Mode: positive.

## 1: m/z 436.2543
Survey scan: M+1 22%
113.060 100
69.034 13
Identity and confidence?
Best ion formula, uncertain: C20H38NO9+. (p = 0.71). Observed at 8.2 min. Collision energy 40.
Structure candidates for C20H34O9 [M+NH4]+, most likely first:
  C=C(C)C(=O)OCCOCCOCCOCCOCCOCCOC(=O)C(=C)C: 22%
  COC1C=COC(C)C1OC1CC(O)C(OC2CC(OC)C(O)C(C)O2)C(C)O1: 4%
  C=C(C)C(=O)OCCOC(=O)CCC(=O)OCCOCCOCCOC(C)(C)C: 3%
  other: 71%

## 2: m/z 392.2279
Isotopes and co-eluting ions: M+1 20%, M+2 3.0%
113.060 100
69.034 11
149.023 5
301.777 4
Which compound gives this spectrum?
Assigned ions: 149.023 C8H5O3+, 113.060 C6H9O2+, 69.034 C4H5O+. Tentatively C=C(C)C(=O)OCCOCCOCCOCCOCCOC(=O)C(=C)C (C18H30O8, [M+NH4]+). (p = 0.68). Observed at 8.2 min. Collision energy 40.
Structure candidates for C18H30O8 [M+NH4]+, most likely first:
  C=C(C)C(=O)OCCOCCOCCOCCOCCOC(=O)C(=C)C: 68%
  other: 32%

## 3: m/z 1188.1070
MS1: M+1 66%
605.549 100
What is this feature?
Best ion formula, uncertain: C74H148NaO8+. This ion alone may not settle the call. Much of the strong signal is not assigned to this ion. Observed at 8.2 min. Collision energy 40.

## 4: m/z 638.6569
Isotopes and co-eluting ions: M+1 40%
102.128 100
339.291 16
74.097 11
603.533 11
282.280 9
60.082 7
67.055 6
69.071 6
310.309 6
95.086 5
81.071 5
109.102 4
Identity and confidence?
By mass alone: 102.128 C6H16N+, 74.097 C4H12N+, 69.071 C5H9+, 67.055 C5H7+. Ranked ion formulas (unconfirmed): C40H84N3O2+ (score 0.18, explains 73%). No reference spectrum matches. Observed at 8.2 min. Collision energy 40.

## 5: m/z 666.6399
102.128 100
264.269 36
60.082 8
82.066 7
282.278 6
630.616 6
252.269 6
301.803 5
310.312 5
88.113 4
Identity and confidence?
Likely formula C42H83NO4 ([M+H]+, ion C42H84NO4+). Likely class: Sphingolipids. (p = 0.96) The spectrum may be mixed. Observed at 8.2 min. Collision energy 40.

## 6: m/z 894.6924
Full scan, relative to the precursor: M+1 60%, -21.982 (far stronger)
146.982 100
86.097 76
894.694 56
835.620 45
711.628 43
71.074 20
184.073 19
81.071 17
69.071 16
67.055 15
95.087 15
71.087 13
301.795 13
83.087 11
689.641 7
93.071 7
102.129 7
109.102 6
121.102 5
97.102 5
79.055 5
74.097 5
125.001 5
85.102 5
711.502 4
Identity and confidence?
Likely formula C50H98NO8P ([M+Na]+, ion C50H98NNaO8P+). Likely class: Glycerophospholipids. (p = 0.79). Observed at 8.2 min. Collision energy 40.

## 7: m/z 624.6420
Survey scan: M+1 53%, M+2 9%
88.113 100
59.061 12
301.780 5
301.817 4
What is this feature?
By mass alone: 88.113 C5H14N+, 59.061 C2H7N2+. No confident formula. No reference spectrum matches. Observed at 8.3 min. Collision energy 40.

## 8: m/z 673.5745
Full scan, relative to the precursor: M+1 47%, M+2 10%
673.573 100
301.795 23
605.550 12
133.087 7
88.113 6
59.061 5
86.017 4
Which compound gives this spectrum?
By mass alone: 133.087 C6H13O3+, 88.113 C5H14N+, 59.061 C2H7N2+. No confident formula. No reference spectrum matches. Observed at 8.3 min. Collision energy 40.

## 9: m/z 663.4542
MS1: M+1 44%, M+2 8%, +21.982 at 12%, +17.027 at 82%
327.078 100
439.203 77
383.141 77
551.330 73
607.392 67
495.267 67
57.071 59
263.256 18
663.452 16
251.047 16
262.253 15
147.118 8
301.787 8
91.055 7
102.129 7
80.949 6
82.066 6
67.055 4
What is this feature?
Best ion formula, uncertain: C42H64O4P+. The call may need more than this one scan. Observed at 8.3 min. Collision energy 40.

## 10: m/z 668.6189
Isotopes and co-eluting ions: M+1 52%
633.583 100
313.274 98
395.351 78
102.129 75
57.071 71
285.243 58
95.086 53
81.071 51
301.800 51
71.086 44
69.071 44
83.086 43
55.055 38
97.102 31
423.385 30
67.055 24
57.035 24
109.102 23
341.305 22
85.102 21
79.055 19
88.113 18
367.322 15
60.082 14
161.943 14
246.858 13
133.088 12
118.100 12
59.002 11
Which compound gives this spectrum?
Main product ions: 95.086 C7H11+, 83.086 C6H11+, 81.071 C6H9+, 71.086 C5H11+, 69.071 C5H9+, 57.071 C4H9+. The ion is C41H82NO5+. (p = 1.00). Observed at 8.3 min. Collision energy 40.

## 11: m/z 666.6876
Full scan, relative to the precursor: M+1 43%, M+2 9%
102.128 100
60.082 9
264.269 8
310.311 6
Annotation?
By mass alone: 102.128 C6H16N+. Ranked ion formulas (unconfirmed): C42H88N3O2+ (score 0.42, explains 56%). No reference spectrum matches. Observed at 8.3 min. Collision energy 40.

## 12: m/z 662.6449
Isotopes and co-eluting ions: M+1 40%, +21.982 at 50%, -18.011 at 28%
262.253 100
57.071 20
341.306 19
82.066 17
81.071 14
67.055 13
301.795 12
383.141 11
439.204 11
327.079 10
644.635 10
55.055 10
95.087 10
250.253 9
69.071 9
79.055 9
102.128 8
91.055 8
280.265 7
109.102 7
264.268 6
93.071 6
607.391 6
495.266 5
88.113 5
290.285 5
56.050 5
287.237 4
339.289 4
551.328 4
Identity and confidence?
Fragments: 341.306 C21H41O3+, 82.066 C5H8N+, 81.071 C6H9+, 57.071 C4H9+. The ion is C43H84NO3+. Observed at 8.3 min. Collision energy 40.

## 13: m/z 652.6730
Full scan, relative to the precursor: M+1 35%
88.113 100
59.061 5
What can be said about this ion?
By mass alone: 88.113 C5H14N+. Ranked ion formulas (unconfirmed): C41H86N3O2+ (score 0.12, explains 56%). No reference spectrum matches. Observed at 8.3 min. Collision energy 40.

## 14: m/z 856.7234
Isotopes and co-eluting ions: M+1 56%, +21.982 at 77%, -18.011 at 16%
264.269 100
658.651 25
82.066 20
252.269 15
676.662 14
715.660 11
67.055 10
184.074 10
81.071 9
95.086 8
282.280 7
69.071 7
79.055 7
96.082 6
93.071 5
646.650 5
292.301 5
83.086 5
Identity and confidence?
Precursor loses C6H12O6 to 676.662. Best ion formula, uncertain: C50H98NO9+. Observed at 8.3 min. Collision energy 40.

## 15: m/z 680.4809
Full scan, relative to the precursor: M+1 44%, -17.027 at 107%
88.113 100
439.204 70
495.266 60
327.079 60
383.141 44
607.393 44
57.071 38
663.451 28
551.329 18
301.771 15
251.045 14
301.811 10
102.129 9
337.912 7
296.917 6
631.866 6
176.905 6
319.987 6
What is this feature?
The ion is C42H67NO4P+. This ion alone may not settle the call. Observed at 8.3 min. Collision energy 40.

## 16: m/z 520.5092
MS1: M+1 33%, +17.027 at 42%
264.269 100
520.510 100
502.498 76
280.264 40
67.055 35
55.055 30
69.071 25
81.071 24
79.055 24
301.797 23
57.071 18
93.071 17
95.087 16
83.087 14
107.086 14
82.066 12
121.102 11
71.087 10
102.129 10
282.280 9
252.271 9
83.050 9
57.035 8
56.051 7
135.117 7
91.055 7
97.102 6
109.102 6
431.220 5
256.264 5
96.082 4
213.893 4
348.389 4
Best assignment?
Fragment formulas: 69.071 C5H9+, 67.055 C5H7+, 55.055 C4H7+. The ion is C34H66NO2+. (p = 0.99). Observed at 8.3 min. Collision energy 40.

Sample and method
Sample origin: Homo sapiens; Rickettsia parkeri
MS platform: Thermo Q Exactive HF hybrid Orbitrap
Material: A549 cells
Treatment: Rickettsia parkeri infection
Strain: A549
Time: 4 days
Study: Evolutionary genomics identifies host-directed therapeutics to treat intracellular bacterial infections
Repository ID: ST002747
